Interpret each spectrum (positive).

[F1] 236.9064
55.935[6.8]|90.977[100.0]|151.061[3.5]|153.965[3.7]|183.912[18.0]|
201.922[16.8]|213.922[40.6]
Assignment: Reads as inorganic or metal-containing ion. Retention time: 0.3 min.

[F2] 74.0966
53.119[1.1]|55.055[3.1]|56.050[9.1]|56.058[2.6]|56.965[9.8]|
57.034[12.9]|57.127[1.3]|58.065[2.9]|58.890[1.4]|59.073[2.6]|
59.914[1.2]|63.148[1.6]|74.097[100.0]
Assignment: Ion C4H12N+, likely [M+H]+ of C4H11N; structure open. Retention time: 4.2 min.

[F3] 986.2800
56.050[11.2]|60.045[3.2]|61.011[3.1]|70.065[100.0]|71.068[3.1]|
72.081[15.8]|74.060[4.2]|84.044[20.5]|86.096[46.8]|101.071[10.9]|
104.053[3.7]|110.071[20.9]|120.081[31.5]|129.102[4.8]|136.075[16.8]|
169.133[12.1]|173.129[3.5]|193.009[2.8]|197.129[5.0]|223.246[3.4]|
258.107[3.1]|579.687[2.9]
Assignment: Unknown. Retention time: 5.3 min.

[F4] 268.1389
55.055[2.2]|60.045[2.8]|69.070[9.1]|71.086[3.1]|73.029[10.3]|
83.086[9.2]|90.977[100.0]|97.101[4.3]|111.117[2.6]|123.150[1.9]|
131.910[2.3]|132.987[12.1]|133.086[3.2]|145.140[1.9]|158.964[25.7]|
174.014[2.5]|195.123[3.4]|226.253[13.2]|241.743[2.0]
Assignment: No confident match or formula. Retention time: 11.6 min.

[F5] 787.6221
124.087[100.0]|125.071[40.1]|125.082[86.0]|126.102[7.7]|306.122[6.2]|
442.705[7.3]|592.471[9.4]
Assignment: Tentative composition C47H88KO6+. Another ion of the same compound would help confirm this. Much of the strong signal is not assigned to this ion. Retention time: 10.8 min.

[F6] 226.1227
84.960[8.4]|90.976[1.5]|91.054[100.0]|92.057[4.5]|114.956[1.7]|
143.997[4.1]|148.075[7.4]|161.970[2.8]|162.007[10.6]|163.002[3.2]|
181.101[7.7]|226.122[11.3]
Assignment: Ion formula C15H16NO+; adduct and structure open. A better scan would help confirm this. Retention time: 6.1 min.

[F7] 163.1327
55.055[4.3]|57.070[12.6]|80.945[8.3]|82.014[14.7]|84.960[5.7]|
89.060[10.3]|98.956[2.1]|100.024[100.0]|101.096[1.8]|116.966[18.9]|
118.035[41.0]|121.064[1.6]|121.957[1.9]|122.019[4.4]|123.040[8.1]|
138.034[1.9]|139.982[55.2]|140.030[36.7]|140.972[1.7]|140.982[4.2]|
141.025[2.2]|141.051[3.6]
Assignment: Unassigned. Retention time: 4.3 min.

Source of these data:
MS platform: Q Exactive
Run type: blank
Method: C18 RP-UHPLC positive, Q Exactive
Study: cheese cultures - Jan 2018
